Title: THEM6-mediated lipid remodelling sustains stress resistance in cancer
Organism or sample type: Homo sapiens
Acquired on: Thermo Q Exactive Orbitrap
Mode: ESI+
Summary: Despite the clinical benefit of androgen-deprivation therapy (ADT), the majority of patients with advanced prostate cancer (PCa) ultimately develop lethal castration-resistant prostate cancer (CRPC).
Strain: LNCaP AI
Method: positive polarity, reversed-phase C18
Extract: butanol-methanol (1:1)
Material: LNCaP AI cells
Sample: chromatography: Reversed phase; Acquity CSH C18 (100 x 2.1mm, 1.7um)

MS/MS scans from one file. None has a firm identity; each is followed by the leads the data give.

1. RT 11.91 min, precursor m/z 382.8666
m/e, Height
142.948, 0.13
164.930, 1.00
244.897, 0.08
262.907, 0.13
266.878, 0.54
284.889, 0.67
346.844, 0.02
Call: Reads as inorganic or metal-containing ion. Confidence 0.80.

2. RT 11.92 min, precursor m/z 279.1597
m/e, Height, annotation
57.070, 0.04, 
149.023, 1.00, C8H5O3+
180.905, 0.02, 
205.086, 0.02, 
Call: C16H23O4+; most likely C16H22O4 as [M+H]+. No structure assigned. Likely class: Benzene and substituted derivatives. Confidence 0.77.
Ranked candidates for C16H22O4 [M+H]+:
  Dibutyl phthalate, CCCCOC(=O)c1ccccc1C(=O)OCCCC 47%
  Octyl hydrogen phthalate, CCCCCCCCOC(=O)c1ccccc1C(=O)O 10%
  Diisobutyl phthalate, CC(C)COC(=O)c1ccccc1C(=O)OCC(C)C 7%
  Butyl isobutyl phthalate, CCCCOC(=O)c1ccccc1C(=O)OCC(C)C 5%
  something else 31%

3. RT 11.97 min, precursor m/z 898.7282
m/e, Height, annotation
173.906, 0.02, 
184.074, 1.00, C5H15NO4P+
717.358, 0.02, 
898.722, 0.04, C52H101NO8P+ precursor
Call: C52H101NO8P+; most likely C52H100NO8P as [M+H]+. No structure assigned. Likely class: Glycerophospholipids. Confidence 0.88.

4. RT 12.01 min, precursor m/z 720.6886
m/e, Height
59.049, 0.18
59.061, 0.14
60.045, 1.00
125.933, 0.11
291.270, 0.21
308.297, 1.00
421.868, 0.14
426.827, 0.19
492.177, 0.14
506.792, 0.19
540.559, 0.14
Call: Low-mass fragments fit 60.045 C2H6NO+, 59.061 C2H7N2+, 59.049 C3H7O+.

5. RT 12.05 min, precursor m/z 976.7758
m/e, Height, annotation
97.911, 0.02, 
184.073, 1.00, C5H15NO4P+
247.152, 0.03, 
402.688, 0.04, 
497.488, 0.03, 
542.276, 0.04, 
Call: Likely the lipid PC 50:5 (C58H106NO8P, [M+H]+). Confidence 0.80.

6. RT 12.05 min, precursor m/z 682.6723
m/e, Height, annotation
50.000, 0.06, 
60.045, 0.20, C2H6NO+
169.898, 0.09, 
401.794, 0.09, 
424.498, 0.09, 
499.685, 0.10, 
664.662, 1.00, C43H86NO3+ (H2O lost)
Call: A weak lead: Cer 43:0;O3, C43H87NO4, [M+H]+. Confidence 0.68.

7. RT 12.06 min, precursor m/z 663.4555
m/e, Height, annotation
59.050, 0.03, 
69.922, 0.03, 
90.027, 0.03, 
315.069, 0.03, 
439.207, 0.10, 
488.274, 0.04, 
495.266, 1.00, C30H40O4P+
551.330, 0.81, C34H48O4P+
607.393, 0.47, C38H56O4P+ (C4H8 lost)
663.451, 0.13, C42H64O4P+ precursor
Call: Likely Tris(2,4-di-tert-butylphenyl)phosphate, CC(C)(C)c1ccc(OP(=O)(Oc2ccc(C(C)(C)C)cc2C(C)(C)C)Oc2ccc(C(C)(C)C)cc2C(C)(C)C)c(C(C)(C)C)c1 (C42H63O4P, [M+H]+). Likely class: Organic phosphoric acids and derivatives. Confidence 0.80.
Ranked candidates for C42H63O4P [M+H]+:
  Tris(2,4-di-tert-butylphenyl)phosphate, CC(C)(C)c1ccc(OP(=O)(Oc2ccc(C(C)(C)C)cc2C(C)(C)C)Oc2ccc(C(C)(C)C)cc2C(C)(C)C)c(C(C)(C)C)c1 80%
  tris(3,5-ditert-butylphenyl) phosphate, CC(C)(C)c1cc(OP(=O)(Oc2cc(C(C)(C)C)cc(C(C)(C)C)c2)Oc2cc(C(C)(C)C)cc(C(C)(C)C)c2)cc(C(C)(C)C)c1 4%
  something else 16%

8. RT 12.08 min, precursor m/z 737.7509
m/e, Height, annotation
88.112, 1.00, C5H14N+
131.905, 0.03, 
196.803, 0.03, 
264.271, 0.03, 
265.195, 0.03, 
448.275, 0.03, 
492.951, 0.04, 
500.609, 0.03, 
507.338, 0.03, 
675.185, 0.03, 
Call: A weak lead: Cer 47:1;O2, C47H93NO3, [M+NH4]+. Confidence 0.55.
